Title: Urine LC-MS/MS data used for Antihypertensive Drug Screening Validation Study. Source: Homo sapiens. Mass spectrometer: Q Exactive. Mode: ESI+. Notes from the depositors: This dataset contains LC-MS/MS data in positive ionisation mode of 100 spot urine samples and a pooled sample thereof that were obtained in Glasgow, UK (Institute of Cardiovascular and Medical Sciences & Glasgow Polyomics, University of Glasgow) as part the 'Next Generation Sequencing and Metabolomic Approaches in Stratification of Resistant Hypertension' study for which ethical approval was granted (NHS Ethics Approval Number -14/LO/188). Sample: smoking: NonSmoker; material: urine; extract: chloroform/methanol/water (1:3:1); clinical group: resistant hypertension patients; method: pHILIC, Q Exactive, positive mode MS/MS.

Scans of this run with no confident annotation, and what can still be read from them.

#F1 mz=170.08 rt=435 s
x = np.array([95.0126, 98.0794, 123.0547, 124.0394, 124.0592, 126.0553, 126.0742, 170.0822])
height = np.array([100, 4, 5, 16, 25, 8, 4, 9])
By mass alone: 126.0553 C6H8NO2+, 124.0394 C6H6NO2+, 95.0126 C5H3O2+. No confident formula. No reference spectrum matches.

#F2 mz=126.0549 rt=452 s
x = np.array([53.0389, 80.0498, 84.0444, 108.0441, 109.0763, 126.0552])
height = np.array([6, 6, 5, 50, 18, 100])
By mass alone: 108.0441 C6H6NO+, 84.0444 C4H6NO+, 80.0498 C5H6N+, 53.0389 C4H5+. No confident formula. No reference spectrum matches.

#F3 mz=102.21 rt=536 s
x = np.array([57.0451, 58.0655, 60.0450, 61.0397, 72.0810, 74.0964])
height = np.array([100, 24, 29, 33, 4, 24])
No confident formula. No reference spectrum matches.
